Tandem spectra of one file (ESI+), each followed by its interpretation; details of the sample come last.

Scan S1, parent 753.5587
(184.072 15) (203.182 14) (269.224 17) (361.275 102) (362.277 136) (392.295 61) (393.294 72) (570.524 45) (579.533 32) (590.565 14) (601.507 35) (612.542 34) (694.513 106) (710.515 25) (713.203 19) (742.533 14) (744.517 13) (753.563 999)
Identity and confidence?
Tentative composition C43H79NO7P+. The selected precursor is its M+1 isotope peak. Confidence 0.67. Elutes at 7.4 min.

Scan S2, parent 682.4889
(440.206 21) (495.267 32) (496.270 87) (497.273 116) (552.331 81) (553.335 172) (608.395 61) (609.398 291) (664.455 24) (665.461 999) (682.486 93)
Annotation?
Losses from the precursor: NH3 to 665.461. Candidate ion formulas, none certain: C38H68NO9+ (score 0.61, explains 89%). If right, neutral C38H64O9, [M+NH4]+. Assuming C38H68NO9+: fragment formulas: 665.461 C38H65O9+, 609.398 C34H57O9+, 553.335 C30H49O9+, 497.273 C26H41O9+. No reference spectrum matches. Elutes at 7.6 min.

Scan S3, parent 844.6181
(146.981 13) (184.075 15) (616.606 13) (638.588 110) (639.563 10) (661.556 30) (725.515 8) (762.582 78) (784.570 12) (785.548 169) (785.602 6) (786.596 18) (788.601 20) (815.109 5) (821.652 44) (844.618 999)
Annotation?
Likely formula C48H88NO7P ([M+Na]+, ion C48H88NNaO7P+). Class: Glycerophospholipids. Confidence 0.73. Elutes at 7.8 min.
Peak formulas, by exact mass: 146.981 C2H5NaO4P+; 616.606 C41H78NO2+; 785.548 C45H79NaO7P+ (loss of C3H9N); 788.601 C47H83NO6P+ (loss of CH5NaO); 844.618 C48H88NNaO7P+ precursor

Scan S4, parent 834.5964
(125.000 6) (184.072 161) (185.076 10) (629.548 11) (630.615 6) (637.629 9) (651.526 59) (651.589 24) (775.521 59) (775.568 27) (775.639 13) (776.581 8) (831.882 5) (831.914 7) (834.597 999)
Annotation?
Likely formula C48H84NO8P ([M+H]+, ion C48H85NO8P+). Class: Glycerophospholipids. Confidence 0.70. Elutes at 8.0 min.
Peak formulas, by exact mass: 184.072 C5H15NO4P+; 629.548 C41H73O4+; 637.629 C45H81O+; 775.521 C45H76O8P+ (loss of C3H9N); 775.568 C46H80O7P+ (loss of C2H5NO); 834.597 C48H85NO8P+ precursor

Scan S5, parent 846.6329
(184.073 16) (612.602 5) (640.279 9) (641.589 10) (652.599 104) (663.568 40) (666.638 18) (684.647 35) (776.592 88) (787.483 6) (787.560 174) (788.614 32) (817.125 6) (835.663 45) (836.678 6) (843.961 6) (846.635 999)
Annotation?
Probably PC O-40:4, C48H90NO7P, as [M+Na]+. Confidence 0.79. Elutes at 8.1 min.
Peak formulas, by exact mass: 666.638 C42H84NO4+; 787.560 C45H81NaO7P+ (loss of C3H9N); 846.635 C48H90NNaO7P+ precursor

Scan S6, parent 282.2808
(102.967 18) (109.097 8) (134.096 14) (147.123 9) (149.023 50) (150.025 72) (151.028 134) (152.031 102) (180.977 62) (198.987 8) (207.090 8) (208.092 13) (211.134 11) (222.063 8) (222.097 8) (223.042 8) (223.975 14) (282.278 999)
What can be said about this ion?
No confident formula. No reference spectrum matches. Elutes at 8.3 min.

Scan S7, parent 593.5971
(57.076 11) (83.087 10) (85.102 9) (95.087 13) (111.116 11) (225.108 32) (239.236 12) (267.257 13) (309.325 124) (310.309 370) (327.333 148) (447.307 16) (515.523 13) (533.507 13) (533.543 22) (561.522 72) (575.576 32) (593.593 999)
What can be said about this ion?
[M+H]+ of C38H76N2O2; probably CCCCCCCCCCCCCCCCCC(=O)NCCNC(=O)CCCCCCCCCCCCCCCCC or a near isomer. Class: Fatty Acyls. Confidence 0.72. Elutes at 8.3 min.
Ranked candidates for C38H76N2O2 [M+H]+: CCCCCCCCCCCCCCCCCC(=O)NCCNC(=O)CCCCCCCCCCCCCCCCC 0.72; other 0.28
Peak formulas, by exact mass: 309.325 C20H41N2+; 310.309 C20H40NO+; 533.543 C35H69N2O+ (loss of C3H8O); 593.593 C38H77N2O2+ precursor

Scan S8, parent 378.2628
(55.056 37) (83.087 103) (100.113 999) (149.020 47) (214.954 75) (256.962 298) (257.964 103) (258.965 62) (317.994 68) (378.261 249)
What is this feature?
Likely formula C22H35NO4 ([M+H]+, ion C22H36NO4+). Class: Benzene and substituted derivatives. Confidence 0.84. Elutes at 8.4 min.
Peak formulas, by exact mass: 100.113 C6H14N+; 378.261 C22H36NO4+ precursor

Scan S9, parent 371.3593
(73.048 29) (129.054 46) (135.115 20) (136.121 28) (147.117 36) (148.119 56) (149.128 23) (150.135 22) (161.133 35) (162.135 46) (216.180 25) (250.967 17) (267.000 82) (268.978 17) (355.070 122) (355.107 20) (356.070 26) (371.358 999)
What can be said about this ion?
Reads as siloxane background ion. Confidence 0.95. Elutes at 9.1 min.

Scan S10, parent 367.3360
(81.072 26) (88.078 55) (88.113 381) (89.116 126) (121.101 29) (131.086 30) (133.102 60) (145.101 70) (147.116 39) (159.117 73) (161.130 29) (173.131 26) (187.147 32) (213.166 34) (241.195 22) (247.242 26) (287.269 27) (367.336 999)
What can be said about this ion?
Low-mass fragments fit 159.117 C12H15+, 133.102 C10H13+, 131.086 C10H11+, 121.101 C9H13+, 88.113 C5H14N+. No confident formula. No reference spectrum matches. Elutes at 9.4 min.

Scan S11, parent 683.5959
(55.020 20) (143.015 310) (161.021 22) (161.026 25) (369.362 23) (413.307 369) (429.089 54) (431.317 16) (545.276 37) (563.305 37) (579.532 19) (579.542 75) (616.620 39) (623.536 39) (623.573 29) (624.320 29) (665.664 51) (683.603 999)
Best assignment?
Tentative composition C42H83O4S+. This scan alone may not settle the call. Elutes at 10.0 min.

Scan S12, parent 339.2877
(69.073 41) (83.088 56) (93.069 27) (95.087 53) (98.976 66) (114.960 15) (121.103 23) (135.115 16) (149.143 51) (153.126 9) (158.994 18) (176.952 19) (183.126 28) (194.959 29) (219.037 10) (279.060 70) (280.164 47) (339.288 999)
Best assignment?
Low-mass fragments fit 93.069 C7H9+. No confident formula. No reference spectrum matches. Elutes at 10.3 min.

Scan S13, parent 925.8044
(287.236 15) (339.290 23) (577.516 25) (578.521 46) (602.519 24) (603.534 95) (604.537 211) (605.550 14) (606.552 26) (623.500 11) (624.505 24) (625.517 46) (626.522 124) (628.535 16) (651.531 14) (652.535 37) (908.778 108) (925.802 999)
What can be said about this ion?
Ion formula C59H106NO6+; adduct and structure open. Class: Glycerolipids. The selected precursor is its M+1 isotope peak. Confidence 0.98. Elutes at 10.4 min.

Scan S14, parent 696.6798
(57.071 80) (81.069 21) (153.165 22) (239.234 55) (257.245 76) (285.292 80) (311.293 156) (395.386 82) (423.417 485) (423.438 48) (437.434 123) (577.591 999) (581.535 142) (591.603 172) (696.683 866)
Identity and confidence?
Tentative composition C44H90NO4+. Confidence 0.70. Elutes at 10.4 min.
Peak formulas, by exact mass: 57.071 C4H9+; 311.293 C20H39O2+; 395.386 C26H51O2+; 423.417 C28H55O2+; 437.434 C29H57O2+; 577.591 C39H77O2+; 591.603 C40H79O2+; 696.683 C44H90NO4+ precursor

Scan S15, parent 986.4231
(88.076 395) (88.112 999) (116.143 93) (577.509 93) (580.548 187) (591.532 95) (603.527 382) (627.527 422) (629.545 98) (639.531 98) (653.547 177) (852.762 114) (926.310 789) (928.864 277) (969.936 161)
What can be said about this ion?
Low-mass fragments fit 116.143 C7H18N+, 88.112 C5H14N+, 88.076 C4H10NO+. No confident formula. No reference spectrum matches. Elutes at 10.5 min.

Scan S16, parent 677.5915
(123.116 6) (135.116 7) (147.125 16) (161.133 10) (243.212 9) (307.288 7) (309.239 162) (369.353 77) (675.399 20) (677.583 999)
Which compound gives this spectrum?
Low-mass fragments fit 161.133 C12H17+, 147.125 C5H15N4O+. No confident formula. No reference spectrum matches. Elutes at 10.5 min.

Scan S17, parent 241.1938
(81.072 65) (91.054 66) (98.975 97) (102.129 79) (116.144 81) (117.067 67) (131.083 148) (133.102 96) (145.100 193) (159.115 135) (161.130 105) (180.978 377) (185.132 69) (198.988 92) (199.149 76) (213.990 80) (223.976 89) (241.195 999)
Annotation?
Tentative composition C16H26Na+. This ion alone may not settle the call. Elutes at 10.7 min.

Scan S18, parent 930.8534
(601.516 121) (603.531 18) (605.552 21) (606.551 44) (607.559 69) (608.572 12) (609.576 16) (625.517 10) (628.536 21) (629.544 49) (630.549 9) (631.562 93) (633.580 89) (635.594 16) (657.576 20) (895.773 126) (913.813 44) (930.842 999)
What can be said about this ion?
Ion formula C59H112NO6+; adduct and structure open. Class: Glycerolipids. Confidence 0.95. Elutes at 10.7 min.
Peak formulas, by exact mass: 601.516 C39H69O4+; 603.531 C39H71O4+; 605.552 C39H73O4+; 631.562 C41H75O4+; 633.580 C41H77O4+; 635.594 C41H79O4+; 657.576 C43H77O4+; 930.842 C59H112NO6+ precursor

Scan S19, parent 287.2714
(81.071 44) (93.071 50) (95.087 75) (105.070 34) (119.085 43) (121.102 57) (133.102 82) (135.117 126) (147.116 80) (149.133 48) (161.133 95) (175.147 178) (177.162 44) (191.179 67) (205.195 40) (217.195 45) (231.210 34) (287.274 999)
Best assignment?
Ion formula C21H35+; adduct and structure open. Confidence 0.95. Elutes at 11.0 min.
Peak formulas, by exact mass: 105.070 C8H9+; 119.085 C9H11+; 121.102 C9H13+; 133.102 C10H13+; 135.117 C10H15+; 147.116 C11H15+; 149.133 C11H17+; 161.133 C12H17+; 191.179 C14H23+ (loss of C7H12); 205.195 C15H25+ (loss of C6H10); 217.195 C16H25+ (loss of C5H10); 231.210 C17H27+ (loss of C4H8); 287.274 C21H35+ precursor

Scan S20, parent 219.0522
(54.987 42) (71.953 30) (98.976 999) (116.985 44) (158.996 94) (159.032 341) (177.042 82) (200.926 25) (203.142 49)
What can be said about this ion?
Reads as metal adduct ion. Confidence 0.60. Elutes at 11.7 min.

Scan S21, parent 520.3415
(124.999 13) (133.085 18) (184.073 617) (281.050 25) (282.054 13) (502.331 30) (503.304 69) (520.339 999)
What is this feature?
Likely formula C26H50NO7P ([M+H]+, ion C26H51NO7P+). Class: Glycerophospholipids. Confidence 0.96. Elutes at 11.9 min.
Peak formulas, by exact mass: 184.073 C5H15NO4P+; 502.331 C26H49NO6P+ (loss of H2O); 520.339 C26H51NO7P+ precursor

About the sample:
Organism: Ovis aries
Study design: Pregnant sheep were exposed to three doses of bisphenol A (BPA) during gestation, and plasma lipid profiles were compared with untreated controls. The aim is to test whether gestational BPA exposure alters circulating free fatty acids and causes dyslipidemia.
This injection: material: plasma; treatment: untreated control; dose: none
Title: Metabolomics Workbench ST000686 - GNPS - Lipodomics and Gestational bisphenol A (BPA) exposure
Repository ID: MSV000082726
